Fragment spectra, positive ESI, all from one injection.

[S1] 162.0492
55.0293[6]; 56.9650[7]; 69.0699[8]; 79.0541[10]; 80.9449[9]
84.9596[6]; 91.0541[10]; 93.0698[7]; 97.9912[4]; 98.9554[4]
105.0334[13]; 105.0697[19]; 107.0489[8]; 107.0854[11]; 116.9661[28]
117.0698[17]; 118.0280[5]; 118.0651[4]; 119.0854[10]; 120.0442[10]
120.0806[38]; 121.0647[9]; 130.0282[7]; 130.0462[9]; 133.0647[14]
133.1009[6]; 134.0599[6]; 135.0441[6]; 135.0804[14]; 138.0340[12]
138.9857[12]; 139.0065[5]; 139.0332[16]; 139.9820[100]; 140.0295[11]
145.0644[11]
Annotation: Low-mass fragments fit 117.0698 C9H9+, 91.0541 C7H7+, 55.0293 C2H3N2+. No formula scored well. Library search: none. RT 142 s.

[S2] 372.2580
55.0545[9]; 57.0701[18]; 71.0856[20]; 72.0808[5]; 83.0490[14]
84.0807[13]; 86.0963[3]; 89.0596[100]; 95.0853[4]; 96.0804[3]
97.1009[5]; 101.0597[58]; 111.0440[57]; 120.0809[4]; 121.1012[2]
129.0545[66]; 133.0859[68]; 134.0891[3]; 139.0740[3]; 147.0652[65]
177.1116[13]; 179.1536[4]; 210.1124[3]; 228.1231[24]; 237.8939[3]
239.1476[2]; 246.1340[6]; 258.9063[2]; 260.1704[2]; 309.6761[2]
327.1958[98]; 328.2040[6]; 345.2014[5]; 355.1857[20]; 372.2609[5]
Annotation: Tentative composition C16H38NO8+. Likely class: Organooxygen compounds. A better scan would help confirm this. RT 142 s.
Annotated peaks: m/z 55.0545 C4H7+; m/z 57.0701 C4H9+; m/z 71.0856 C5H11+; m/z 83.0490 C5H7O+; m/z 89.0596 C4H9O2+; m/z 97.1009 C7H13+; m/z 101.0597 C5H9O2+; m/z 111.0440 C6H7O2+; m/z 129.0545 C6H9O3+; m/z 133.0859 C6H13O3+; m/z 147.0652 C6H11O4+; m/z 177.1116 C8H17O4+ (loss of C8H21NO4); m/z 372.2609 C16H38NO8+ precursor
Candidates for C16H34O8 [M+NH4]+, with the chance of each: CCOCCOCCOCCOCCOCCOCCOCCO (30%); none of these (70%)

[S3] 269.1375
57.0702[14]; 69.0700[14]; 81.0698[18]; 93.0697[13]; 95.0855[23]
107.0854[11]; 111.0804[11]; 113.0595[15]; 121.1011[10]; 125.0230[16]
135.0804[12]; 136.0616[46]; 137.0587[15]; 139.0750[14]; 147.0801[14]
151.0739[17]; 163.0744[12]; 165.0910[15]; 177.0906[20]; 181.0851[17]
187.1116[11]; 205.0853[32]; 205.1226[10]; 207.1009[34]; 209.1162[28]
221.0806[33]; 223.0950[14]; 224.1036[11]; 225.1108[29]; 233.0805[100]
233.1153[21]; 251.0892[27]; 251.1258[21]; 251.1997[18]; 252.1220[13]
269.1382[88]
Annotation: C14H21O5+; most likely C14H20O5 as [M+H]+. No structure assigned. RT 143 s.
Annotated peaks: m/z 57.0702 C4H9+; m/z 69.0700 C5H9+; m/z 81.0698 C6H9+ (loss of C8H12O5); m/z 93.0697 C7H9+ (loss of C7H12O5); m/z 95.0855 C7H11+ (loss of C7H10O5); m/z 107.0854 C8H11+ (loss of C6H10O5); m/z 111.0804 C7H11O+ (loss of C7H10O4); m/z 113.0595 C6H9O2+ (loss of C8H12O3); m/z 125.0230 C6H5O3+ (loss of C8H16O2); m/z 135.0804 C9H11O+ (loss of C5H10O4); m/z 137.0587 C8H9O2+ (loss of C6H12O3); m/z 139.0750 C8H11O2+ (loss of C6H10O3); m/z 147.0801 C10H11O+ (loss of C4H10O4); m/z 163.0744 C10H11O2+ (loss of C4H10O3); m/z 165.0910 C10H13O2+ (loss of C4H8O3); m/z 177.0906 C11H13O2+ (loss of C3H8O3); m/z 181.0851 C10H13O3+ (loss of C4H8O2); m/z 187.1116 C13H15O+ (loss of CH6O4); m/z 205.0853 C12H13O3+ (loss of C2H8O2); m/z 205.1226 C13H17O2+ (loss of CH2O2 + H2O); m/z 207.1009 C12H15O3+ (loss of C2H6O2); m/z 209.1162 C12H17O3+ (loss of C2H4O2); m/z 221.0806 C12H13O4+ (loss of C2H8O); m/z 224.1036 C12H16O4+•; m/z 269.1382 C14H21O5+ precursor
Candidates for C14H20O5 [M+H]+, with the chance of each: COc1cc(C(C)=CC(C)(O)C(C)O)oc(=O)c1C (10%); Chenopodolan A, COC1=C(C)OC2OC(C)=CC(C(C)(O)C(C)O)=C12 (5%); none of these (85%)

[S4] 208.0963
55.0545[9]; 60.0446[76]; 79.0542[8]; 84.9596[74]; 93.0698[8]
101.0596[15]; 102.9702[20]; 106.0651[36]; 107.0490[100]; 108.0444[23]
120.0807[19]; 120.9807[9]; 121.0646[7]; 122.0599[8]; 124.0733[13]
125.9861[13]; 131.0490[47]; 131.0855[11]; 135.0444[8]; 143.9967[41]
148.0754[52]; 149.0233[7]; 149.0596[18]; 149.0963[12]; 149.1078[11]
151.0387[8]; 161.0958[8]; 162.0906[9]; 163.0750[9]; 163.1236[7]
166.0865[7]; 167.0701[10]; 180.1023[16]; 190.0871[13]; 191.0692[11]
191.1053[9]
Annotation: [M+H]+ of C11H13NO3; best candidate, uncertain: 3-acetamido-3-phenylpropanoic acid, CC(=O)NC(CC(=O)O)c1ccccc1. RT 144 s.
Annotated peaks: m/z 55.0545 C4H7+ (loss of C7H7NO3); m/z 60.0446 C2H6NO+ (loss of C9H8O2); m/z 79.0542 C6H7+ (loss of C5H7NO3); m/z 93.0698 C7H9+ (loss of C4H5NO3); m/z 101.0596 C5H9O2+ (loss of C6H5NO); m/z 106.0651 C7H8N+ (loss of C4H6O3); m/z 107.0490 C7H7O+ (loss of C4H7NO2); m/z 108.0444 C6H6NO+ (loss of C5H8O2); m/z 120.0807 C8H10N+ (loss of C3H4O3); m/z 121.0646 C8H9O+ (loss of C3H5NO2); m/z 122.0599 C7H8NO+ (loss of C4H6O2); m/z 131.0490 C9H7O+ (loss of C2H7NO2); m/z 131.0855 C10H11+ (loss of CH3NO3); m/z 135.0444 C8H7O2+ (loss of C3H7NO); m/z 148.0754 C9H10NO+ (loss of C2H4O2); m/z 149.0233 C8H5O3+ (loss of C3H9N); m/z 149.0596 C9H9O2+ (loss of C2H5NO); m/z 149.0963 C10H13O+ (loss of CHNO2); m/z 151.0387 C8H7O3+ (loss of C3H7N); m/z 162.0906 C10H12NO+ (loss of CH2O2); m/z 163.0750 C10H11O2+ (loss of CH3NO); m/z 166.0865 C9H12NO2+ (loss of C2H2O); m/z 167.0701 C9H11O3+ (loss of C2H3N); m/z 180.1023 C10H14NO2+ (loss of CO); m/z 191.0692 C11H11O3+ (loss of NH3)
Candidates for C11H13NO3 [M+H]+, with the chance of each: 3-acetamido-3-phenylpropanoic acid, CC(=O)NC(CC(=O)O)c1ccccc1 (56%); none of these (44%)

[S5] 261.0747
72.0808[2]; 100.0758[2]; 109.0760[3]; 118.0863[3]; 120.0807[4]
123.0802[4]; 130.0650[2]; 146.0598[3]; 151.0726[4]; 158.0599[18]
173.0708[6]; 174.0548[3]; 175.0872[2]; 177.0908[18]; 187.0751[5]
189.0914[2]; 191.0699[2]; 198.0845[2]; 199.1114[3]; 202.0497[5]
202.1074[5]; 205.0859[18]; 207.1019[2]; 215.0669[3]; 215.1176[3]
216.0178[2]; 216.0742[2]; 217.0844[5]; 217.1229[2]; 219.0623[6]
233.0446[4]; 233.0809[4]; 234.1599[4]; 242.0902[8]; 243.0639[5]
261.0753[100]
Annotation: Mass differences fit H2O to 243.0639, CO to 233.0809, CO2 to 217.0844, C2H2O3 to 187.0751. Low-mass fragments fit 130.0650 C9H8N+, 123.0802 C8H11O+, 118.0863 C5H12NO2+, 109.0760 C6H9N2+, 100.0758 C5H10NO+, 72.0808 C4H10N+. No formula scored well. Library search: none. RT 145 s.

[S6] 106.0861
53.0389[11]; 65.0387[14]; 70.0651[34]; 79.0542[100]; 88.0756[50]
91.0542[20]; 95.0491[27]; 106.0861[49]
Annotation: Ion formula C4H12NO2+; adduct and structure open. RT 148 s.

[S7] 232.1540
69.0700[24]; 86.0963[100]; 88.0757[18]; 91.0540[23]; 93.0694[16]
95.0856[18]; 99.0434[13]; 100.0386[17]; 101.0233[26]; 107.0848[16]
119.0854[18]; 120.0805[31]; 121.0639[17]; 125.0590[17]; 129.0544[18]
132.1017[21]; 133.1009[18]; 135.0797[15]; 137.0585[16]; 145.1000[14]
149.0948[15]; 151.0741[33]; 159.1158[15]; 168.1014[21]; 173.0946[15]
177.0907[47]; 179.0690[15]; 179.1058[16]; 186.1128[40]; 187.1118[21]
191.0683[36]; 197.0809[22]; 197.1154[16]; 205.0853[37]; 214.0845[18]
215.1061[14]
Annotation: Ion formula C11H22NO4+; adduct and structure open. A better scan would help confirm this. RT 148 s.
Annotated peaks: m/z 69.0700 C5H9+ (loss of C6H13NO4); m/z 91.0540 C7H7+ (loss of C4H15NO4); m/z 93.0694 C7H9+ (loss of C4H13NO4); m/z 95.0856 C7H11+ (loss of C4H11NO4); m/z 99.0434 C5H7O2+ (loss of C6H15NO2); m/z 101.0233 C4H5O3+ (loss of C7H17NO); m/z 107.0848 C8H11+ (loss of C3H11NO4); m/z 119.0854 C9H11+ (loss of C2H11NO4); m/z 121.0639 C8H9O+ (loss of C3H13NO3); m/z 125.0590 C7H9O2+ (loss of C4H13NO2); m/z 129.0544 C6H9O3+ (loss of C5H13NO); m/z 133.1009 C10H13+ (loss of CH9NO4); m/z 135.0797 C9H11O+ (loss of C2H11NO3); m/z 168.1014 C9H14NO2+ (loss of C2H8O2); m/z 179.1058 C11H15O2+ (loss of 2 H2O + NH3); m/z 186.1128 C9H16NO3+ (loss of C2H6O)

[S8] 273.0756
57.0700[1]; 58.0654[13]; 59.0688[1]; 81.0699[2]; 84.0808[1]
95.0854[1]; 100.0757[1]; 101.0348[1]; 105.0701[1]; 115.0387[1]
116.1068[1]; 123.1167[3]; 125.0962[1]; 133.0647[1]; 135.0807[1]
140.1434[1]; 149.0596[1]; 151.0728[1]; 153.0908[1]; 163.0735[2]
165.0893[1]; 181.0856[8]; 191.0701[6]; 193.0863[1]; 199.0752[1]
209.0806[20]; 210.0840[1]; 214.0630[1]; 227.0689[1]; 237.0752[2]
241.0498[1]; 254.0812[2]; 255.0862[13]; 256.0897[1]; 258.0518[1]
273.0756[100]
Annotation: C15H13O5+; most likely C15H12O5 as [M+H]+. No structure assigned. RT 151 s.

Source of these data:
Source: Alternaria
Acquired on: Q Exactive
Study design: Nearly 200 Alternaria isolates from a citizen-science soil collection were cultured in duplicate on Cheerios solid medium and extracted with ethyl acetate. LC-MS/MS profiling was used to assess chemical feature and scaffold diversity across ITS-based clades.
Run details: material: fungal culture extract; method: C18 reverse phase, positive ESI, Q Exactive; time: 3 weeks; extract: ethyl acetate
Title: Chemical and Genetic Fungal Diversity
Keywords: LCMS, ALTERNARIA
MassIVE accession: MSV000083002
